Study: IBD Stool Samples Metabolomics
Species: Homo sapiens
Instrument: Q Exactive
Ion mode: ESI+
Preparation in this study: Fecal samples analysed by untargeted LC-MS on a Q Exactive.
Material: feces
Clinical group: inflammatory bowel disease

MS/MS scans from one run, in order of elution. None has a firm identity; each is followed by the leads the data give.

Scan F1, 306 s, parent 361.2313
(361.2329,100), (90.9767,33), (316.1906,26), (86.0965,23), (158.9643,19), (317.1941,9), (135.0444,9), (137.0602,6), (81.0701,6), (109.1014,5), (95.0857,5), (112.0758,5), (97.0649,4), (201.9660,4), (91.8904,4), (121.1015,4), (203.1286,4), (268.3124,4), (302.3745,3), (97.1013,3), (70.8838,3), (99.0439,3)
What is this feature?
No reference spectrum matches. Formula: undetermined. Small ions: 137.0602 C8H9O2+, 121.1015 C9H13+, 112.0758 C6H10NO+, 109.1014 C8H13+, 99.0439 C5H7O2+, 97.1013 C7H13+, 97.0649 C6H9O+, 95.0857 C7H11+, 86.0965 C5H12N+, 81.0701 C6H9+. Possible markers: 86.0965 (leucine or isoleucine immonium).

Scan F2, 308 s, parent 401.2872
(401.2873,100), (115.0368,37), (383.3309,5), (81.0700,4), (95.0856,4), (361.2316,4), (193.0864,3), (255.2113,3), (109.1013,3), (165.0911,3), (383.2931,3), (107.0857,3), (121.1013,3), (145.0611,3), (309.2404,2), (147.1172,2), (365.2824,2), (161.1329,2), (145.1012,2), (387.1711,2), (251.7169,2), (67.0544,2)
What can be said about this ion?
Best ion formula, uncertain: C20H42NaO6+. The call may need more than this one scan. (p = 0.63).
Fragment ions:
  m/z 401.2873 C20H42NaO6+ precursor
  m/z 309.2404 C17H34NaO3+ (C3H8O3 lost)
  m/z 165.0911 C10H13O2+
  m/z 161.1329 C12H17+
  m/z 147.1172 C11H15+
  m/z 145.1012 C11H13+
  m/z 121.1013 C9H13+
  m/z 115.0368 C3H8NaO3+
  m/z 109.1013 C8H13+
  m/z 107.0857 C8H11+
  m/z 95.0856 C7H11+
  m/z 81.0700 C6H9+
  m/z 67.0544 C5H7+

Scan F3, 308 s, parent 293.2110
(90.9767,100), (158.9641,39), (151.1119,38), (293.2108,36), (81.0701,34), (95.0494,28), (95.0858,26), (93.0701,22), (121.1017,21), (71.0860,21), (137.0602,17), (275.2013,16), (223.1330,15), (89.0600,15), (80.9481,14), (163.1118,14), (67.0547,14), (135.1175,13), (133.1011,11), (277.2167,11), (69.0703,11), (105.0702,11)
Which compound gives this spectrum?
Composition C18H29O3+; not identified further. A better scan would help confirm this. (p = 0.93).
Fragment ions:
  m/z 293.2108 C18H29O3+ precursor
  m/z 275.2013 C18H27O2+ (H2O lost)
  m/z 223.1330 C13H19O3+ (C5H10 lost)
  m/z 163.1118 C11H15O+ (C7H14O2 lost)
  m/z 151.1119 C10H15O+ (C8H14O2 lost)
  m/z 137.0602 C8H9O2+ (C10H20O lost)
  m/z 135.1175 C10H15+ (C8H14O3 lost)
  m/z 133.1011 C10H13+ (C8H16O3 lost)
  m/z 121.1017 C9H13+ (C9H16O3 lost)
  m/z 105.0702 C8H9+ (C10H20O3 lost)
  m/z 95.0858 C7H11+ (C11H18O3 lost)
  m/z 95.0494 C6H7O+ (C12H22O2 lost)
  m/z 93.0701 C7H9+
  m/z 81.0701 C6H9+
  m/z 71.0860 C5H11+
  m/z 69.0703 C5H9+
  m/z 67.0547 C5H7+

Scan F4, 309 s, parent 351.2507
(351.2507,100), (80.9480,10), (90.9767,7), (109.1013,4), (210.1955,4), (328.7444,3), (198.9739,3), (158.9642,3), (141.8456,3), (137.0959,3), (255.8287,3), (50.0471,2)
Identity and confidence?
Best ion formula, uncertain: C19H36NaO4+. This ion alone may not settle the call.

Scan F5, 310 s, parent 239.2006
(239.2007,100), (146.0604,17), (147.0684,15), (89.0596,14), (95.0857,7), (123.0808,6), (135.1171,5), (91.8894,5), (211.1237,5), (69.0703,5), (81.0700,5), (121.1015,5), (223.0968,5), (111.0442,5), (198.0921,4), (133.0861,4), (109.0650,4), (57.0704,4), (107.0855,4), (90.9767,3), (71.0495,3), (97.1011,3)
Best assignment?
Best ion formula, uncertain: C15H27O2+. (p = 0.86).
Fragment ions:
  m/z 239.2007 C15H27O2+ precursor
  m/z 135.1171 C10H15+ (C5H12O2 lost)
  m/z 123.0808 C8H11O+ (C7H16O lost)
  m/z 121.1015 C9H13+ (C6H14O2 lost)
  m/z 111.0442 C6H7O2+ (C9H20 lost)
  m/z 109.0650 C7H9O+ (C8H18O lost)
  m/z 107.0855 C8H11+ (C7H16O2 lost)
  m/z 97.1011 C7H13+ (C8H14O2 lost)
  m/z 95.0857 C7H11+ (C8H16O2 lost)
  m/z 81.0700 C6H9+ (C9H18O2 lost)
  m/z 71.0495 C4H7O+ (C11H20O lost)
  m/z 69.0703 C5H9+ (C10H18O2 lost)
  m/z 57.0704 C4H9+ (C11H18O2 lost)

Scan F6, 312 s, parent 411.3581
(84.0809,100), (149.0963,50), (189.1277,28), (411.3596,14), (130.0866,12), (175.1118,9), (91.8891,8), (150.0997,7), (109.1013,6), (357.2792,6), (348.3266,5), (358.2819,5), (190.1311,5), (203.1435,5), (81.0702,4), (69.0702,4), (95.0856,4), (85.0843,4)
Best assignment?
Likely formula C24H46N2O3 ([M+H]+, ion C24H47N2O3+). A better scan would help confirm this. (p = 0.81).
Fragment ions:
  m/z 411.3596 C24H47N2O3+ precursor
  m/z 348.3266 C23H42NO+ (CH5NO2 lost)
  m/z 203.1435 C14H19O+
  m/z 189.1277 C13H17O+
  m/z 175.1118 C12H15O+
  m/z 149.0963 C10H13O+
  m/z 130.0866 C6H12NO2+
  m/z 109.1013 C8H13+
  m/z 95.0856 C7H11+
  m/z 84.0809 C5H10N+
  m/z 81.0702 C6H9+
  m/z 69.0702 C5H9+

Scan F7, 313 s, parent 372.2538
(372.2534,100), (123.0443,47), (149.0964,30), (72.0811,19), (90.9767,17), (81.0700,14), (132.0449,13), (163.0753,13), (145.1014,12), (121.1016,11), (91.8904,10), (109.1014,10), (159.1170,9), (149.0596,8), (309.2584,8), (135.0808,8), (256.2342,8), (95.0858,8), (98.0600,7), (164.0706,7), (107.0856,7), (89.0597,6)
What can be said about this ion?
Likely formula C23H33NO3 ([M+H]+, ion C23H34NO3+). (p = 0.76).
Chance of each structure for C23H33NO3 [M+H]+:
  CC(=O)OC1CCC2(C)C(=CCC3C2CCC2(C)C(C(C)=NO)=CCC32)C1 0.32
  not listed 0.68
Fragment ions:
  m/z 372.2534 C23H34NO3+ precursor
  m/z 164.0706 C9H10NO2+
  m/z 163.0753 C10H11O2+
  m/z 159.1170 C12H15+
  m/z 149.0964 C10H13O+
  m/z 149.0596 C9H9O2+
  m/z 145.1014 C11H13+
  m/z 135.0808 C9H11O+
  m/z 132.0449 C8H6NO+
  m/z 123.0443 C7H7O2+
  m/z 121.1016 C9H13+
  m/z 109.1014 C8H13+
  m/z 107.0856 C8H11+
  m/z 98.0600 C5H8NO+
  m/z 95.0858 C7H11+
  m/z 81.0700 C6H9+
  m/z 72.0811 C4H10N+

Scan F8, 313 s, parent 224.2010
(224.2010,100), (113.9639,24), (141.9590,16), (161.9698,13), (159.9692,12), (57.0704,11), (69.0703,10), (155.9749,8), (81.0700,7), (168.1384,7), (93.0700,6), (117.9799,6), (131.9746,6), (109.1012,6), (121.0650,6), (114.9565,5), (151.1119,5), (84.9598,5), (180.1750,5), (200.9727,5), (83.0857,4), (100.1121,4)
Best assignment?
Composition C14H26NO+; not identified further.

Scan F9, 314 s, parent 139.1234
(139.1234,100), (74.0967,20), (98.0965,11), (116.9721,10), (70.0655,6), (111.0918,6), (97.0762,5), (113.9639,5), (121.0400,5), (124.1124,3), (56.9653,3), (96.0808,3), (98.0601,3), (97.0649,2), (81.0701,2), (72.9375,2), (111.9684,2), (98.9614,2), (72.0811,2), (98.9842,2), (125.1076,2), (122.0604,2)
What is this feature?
Best ion formula, uncertain: C8H15N2+. The call may need more than this one scan. (p = 0.73).
Fragment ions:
  m/z 139.1234 C8H15N2+ precursor
  m/z 125.1076 C7H13N2+ (CH2 lost)
  m/z 111.0918 C6H11N2+ (C2H4 lost)
  m/z 98.0965 C6H12N+ (C2H3N lost)
  m/z 97.0762 C5H9N2+ (C3H6 lost)
  m/z 96.0808 C6H10N+ (C2H5N lost)
  m/z 81.0701 C6H9+ (C2H6N2 lost)
  m/z 74.0967 C4H12N+ (C4H3N lost)
  m/z 72.0811 C4H10N+ (C4H5N lost)
  m/z 70.0655 C4H8N+ (C4H7N lost)

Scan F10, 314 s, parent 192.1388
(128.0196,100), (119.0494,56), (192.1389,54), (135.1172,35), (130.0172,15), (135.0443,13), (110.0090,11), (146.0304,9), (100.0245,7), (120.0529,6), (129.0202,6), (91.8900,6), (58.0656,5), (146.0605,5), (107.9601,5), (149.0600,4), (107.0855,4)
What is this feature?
Best ion formula, uncertain: C12H18NO+.

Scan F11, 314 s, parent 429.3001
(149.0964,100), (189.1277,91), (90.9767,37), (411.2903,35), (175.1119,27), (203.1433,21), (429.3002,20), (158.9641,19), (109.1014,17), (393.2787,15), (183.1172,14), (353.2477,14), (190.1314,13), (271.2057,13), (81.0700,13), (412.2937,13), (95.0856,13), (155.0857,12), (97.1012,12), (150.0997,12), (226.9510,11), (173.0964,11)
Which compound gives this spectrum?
Likely formula C27H40O4 ([M+H]+, ion C27H41O4+). (p = 0.74).
Chance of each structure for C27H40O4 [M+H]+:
  CC(=O)OC1CC2C3(C)CCCC(C)(C)C3CCC2(C)C2CC=C(C=O)C(C=O)C12C 0.08
  CC(=O)CC(C)C1CCC2(C)C3C(=O)C=C4C(CCC(O)C4(C)C)C3(C=O)CCC12C 0.06
  not listed 0.86
Fragment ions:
  m/z 429.3002 C27H41O4+ precursor
  m/z 411.2903 C27H39O3+ (H2O lost)
  m/z 393.2787 C27H37O2+ (2 H2O lost)
  m/z 353.2477 C24H33O2+ (C3H8O2 lost)
  m/z 271.2057 C19H27O+ (C8H14O3 lost)
  m/z 203.1433 C14H19O+
  m/z 189.1277 C13H17O+
  m/z 183.1172 C14H15+
  m/z 175.1119 C12H15O+
  m/z 173.0964 C12H13O+
  m/z 155.0857 C12H11+
  m/z 149.0964 C10H13O+
  m/z 109.1014 C8H13+
  m/z 97.1012 C7H13+
  m/z 95.0856 C7H11+
  m/z 81.0700 C6H9+

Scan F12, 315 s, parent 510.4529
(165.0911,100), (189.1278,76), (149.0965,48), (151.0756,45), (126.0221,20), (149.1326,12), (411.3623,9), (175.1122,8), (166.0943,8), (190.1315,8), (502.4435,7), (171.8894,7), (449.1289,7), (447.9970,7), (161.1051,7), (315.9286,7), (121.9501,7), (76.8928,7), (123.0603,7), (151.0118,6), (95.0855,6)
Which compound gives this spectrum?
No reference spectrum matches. Candidate ion formulas, none certain: C31H60NO4+, score 0.62. Assuming C31H60NO4+: peaks explained: 411.3623 C29H47O+, 189.1278 C13H17O+, 175.1122 C12H15O+, 165.0911 C10H13O2+, 151.0756 C9H11O2+, 149.1326 C11H17+, 149.0965 C10H13O+, 95.0855 C7H11+.

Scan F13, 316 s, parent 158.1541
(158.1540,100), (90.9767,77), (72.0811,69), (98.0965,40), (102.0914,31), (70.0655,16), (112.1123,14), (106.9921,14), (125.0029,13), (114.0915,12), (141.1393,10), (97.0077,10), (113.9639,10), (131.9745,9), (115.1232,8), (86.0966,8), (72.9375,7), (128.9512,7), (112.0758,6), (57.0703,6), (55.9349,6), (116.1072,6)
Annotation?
Likely formula C9H19NO ([M+H]+, ion C9H20NO+). (p = 0.88).
Chance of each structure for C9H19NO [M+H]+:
  N-(2-methylpropyl)pentanamide, CCCCC(=O)NCC(C)C 0.11
  3-methyl-N-(2-methylpropyl)butanamide, CC(C)CNC(=O)CC(C)C 0.08
  N,N-dibutylformamide, CCCCN(C=O)CCCC 0.04
  not listed 0.77
Fragment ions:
  m/z 158.1540 C9H20NO+ precursor
  m/z 116.1072 C6H14NO+ (C3H6 lost)
  m/z 114.0915 C6H12NO+ (C3H8 lost)
  m/z 112.1123 C7H14N+ (C2H6O lost)
  m/z 102.0914 C5H12NO+ (C4H8 lost)
  m/z 98.0965 C6H12N+ (C3H8O lost)
  m/z 86.0966 C5H12N+ (C4H8O lost)
  m/z 72.0811 C4H10N+ (C5H10O lost)
  m/z 70.0655 C4H8N+ (C5H12O lost)
  m/z 57.0703 C4H9+ (C5H11NO lost)

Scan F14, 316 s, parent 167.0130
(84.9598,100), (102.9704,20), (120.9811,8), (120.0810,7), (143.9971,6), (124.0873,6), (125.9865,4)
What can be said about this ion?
Reads as inorganic or metal-containing ion. (p = 0.80)

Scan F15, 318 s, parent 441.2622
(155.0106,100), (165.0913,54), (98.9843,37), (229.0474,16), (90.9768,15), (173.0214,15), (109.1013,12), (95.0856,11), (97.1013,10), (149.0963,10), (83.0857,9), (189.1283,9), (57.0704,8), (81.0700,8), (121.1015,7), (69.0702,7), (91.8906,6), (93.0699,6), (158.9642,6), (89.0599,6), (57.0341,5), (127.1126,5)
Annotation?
Tentatively the lipid LPG O-14:1 (C20H41O8P, [M+H]+). (p = 0.53).
Fragment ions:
  m/z 229.0474 C6H14O7P+
  m/z 189.1283 C13H17O+
  m/z 173.0214 C3H10O6P+
  m/z 165.0913 C10H13O2+
  m/z 155.0106 C3H8O5P+
  m/z 149.0963 C10H13O+
  m/z 127.1126 C8H15O+
  m/z 121.1015 C9H13+
  m/z 109.1013 C8H13+
  m/z 98.9843 H4O4P+
  m/z 97.1013 C7H13+
  m/z 95.0856 C7H11+
  m/z 93.0699 C7H9+
  m/z 89.0599 C4H9O2+
  m/z 83.0857 C6H11+
  m/z 81.0700 C6H9+
  m/z 69.0702 C5H9+
  m/z 57.0704 C4H9+
  m/z 57.0341 C3H5O+

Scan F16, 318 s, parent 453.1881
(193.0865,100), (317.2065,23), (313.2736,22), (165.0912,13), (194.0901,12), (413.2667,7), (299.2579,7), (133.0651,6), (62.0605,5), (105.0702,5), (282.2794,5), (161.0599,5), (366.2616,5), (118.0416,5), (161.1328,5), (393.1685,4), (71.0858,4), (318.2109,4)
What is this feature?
Likely C=CCc1cc(OC)c(OC(C)C(OC(C)=O)c2ccc(OC)c(OC)c2)c(OC)c1 or a close isomer (C24H30O7, [M+Na]+). (p = 0.74).
Chance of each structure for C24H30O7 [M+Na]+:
  C=CCc1cc(OC)c(OC(C)C(OC(C)=O)c2ccc(OC)c(OC)c2)c(OC)c1 0.45
  C=CCc1ccc(OC)c(OC(C)C(OC(C)=O)c2ccc(OC)c(OC)c2)c1OC 0.11
  C=CCc1cc(OC)c(OC)cc1OC(C)C(OC(C)=O)c1ccc(OC)c(OC)c1 0.05
  C=CCc1cc(OC)c(OC(C)C(OC)c2ccc(OC(C)=O)c(OC)c2)c(OC)c1 0.03
  CC=Cc1cc(OC)c(OC(C)C(OC(C)=O)c2ccc(OC)c(OC)c2)c(OC)c1 (in silico) 0.03
  not listed 0.33
Fragment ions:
  m/z 393.1685 C22H26NaO5+ (C2H4O2 lost)
  m/z 193.0865 C11H13O3+
  m/z 165.0912 C10H13O2+
  m/z 161.1328 C12H17+
  m/z 161.0599 C10H9O2+
  m/z 133.0651 C9H9O+
  m/z 105.0702 C8H9+
  m/z 71.0858 C5H11+

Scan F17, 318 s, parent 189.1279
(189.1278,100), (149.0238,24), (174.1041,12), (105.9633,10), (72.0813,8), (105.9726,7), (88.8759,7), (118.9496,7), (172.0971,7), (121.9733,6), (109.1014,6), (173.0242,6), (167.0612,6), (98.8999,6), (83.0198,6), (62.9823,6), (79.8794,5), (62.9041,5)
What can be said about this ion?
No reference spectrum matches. Formula: undetermined. Small ions: 109.1014 C8H13+.

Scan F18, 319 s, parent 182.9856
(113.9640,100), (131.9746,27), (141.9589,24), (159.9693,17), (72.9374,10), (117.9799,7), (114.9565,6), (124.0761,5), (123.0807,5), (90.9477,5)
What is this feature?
Reads as inorganic or metal-containing ion. (p = 0.80)

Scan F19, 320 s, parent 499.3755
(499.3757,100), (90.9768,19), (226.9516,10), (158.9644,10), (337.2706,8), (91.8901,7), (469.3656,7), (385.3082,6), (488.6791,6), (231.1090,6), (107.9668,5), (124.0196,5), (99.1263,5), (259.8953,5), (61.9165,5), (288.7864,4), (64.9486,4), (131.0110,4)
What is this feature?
Best ion formula, uncertain: C30H52NaO4+. A better scan would help confirm this.

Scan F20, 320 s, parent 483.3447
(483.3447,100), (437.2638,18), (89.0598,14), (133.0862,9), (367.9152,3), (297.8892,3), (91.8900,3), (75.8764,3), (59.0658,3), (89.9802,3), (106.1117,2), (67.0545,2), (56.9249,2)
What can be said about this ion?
Best ion formula, uncertain: C29H48NaO4+. This ion alone may not settle the call.

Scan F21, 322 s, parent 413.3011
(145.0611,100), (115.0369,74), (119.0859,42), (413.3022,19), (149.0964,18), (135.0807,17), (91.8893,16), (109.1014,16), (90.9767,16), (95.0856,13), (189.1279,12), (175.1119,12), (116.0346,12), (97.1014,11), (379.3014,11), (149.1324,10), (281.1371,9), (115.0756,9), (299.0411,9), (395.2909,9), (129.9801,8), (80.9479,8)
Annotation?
Best ion formula, uncertain: C22H41N2O5+. This ion alone may not settle the call. (p = 0.89).
Fragment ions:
  m/z 413.3022 C22H41N2O5+ precursor
  m/z 395.2909 C22H39N2O4+ (H2O lost)
  m/z 189.1279 C13H17O+
  m/z 175.1119 C12H15O+
  m/z 149.1324 C11H17+
  m/z 149.0964 C10H13O+
  m/z 145.0611 C5H9N2O3+
  m/z 135.0807 C9H11O+
  m/z 119.0859 C9H11+
  m/z 116.0346 C4H6NO3+
  m/z 115.0756 C6H11O2+
  m/z 109.1014 C8H13+
  m/z 97.1014 C7H13+
  m/z 95.0856 C7H11+

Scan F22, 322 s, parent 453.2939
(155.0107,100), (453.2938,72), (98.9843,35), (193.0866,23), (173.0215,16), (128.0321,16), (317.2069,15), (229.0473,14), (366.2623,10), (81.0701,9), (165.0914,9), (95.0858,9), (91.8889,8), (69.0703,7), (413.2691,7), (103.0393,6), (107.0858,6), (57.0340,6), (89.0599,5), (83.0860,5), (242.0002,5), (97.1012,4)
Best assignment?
Best ion formula, uncertain: C22H42N2NaO6+. A better scan would help confirm this. (p = 0.77).
Fragment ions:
  m/z 453.2938 C22H42N2NaO6+ precursor
  m/z 366.2623 C19H37NNaO4+ (C3H5NO2 lost)
  m/z 317.2069 C15H29N2O5+ (C7H13NaO lost)
  m/z 193.0866 C11H13O3+
  m/z 165.0914 C10H13O2+
  m/z 128.0321 C3H7NNaO3+
  m/z 107.0858 C8H11+
  m/z 103.0393 C4H7O3+
  m/z 97.1012 C7H13+
  m/z 95.0858 C7H11+
  m/z 83.0860 C6H11+
  m/z 81.0701 C6H9+
  m/z 69.0703 C5H9+
  m/z 57.0340 C3H5O+
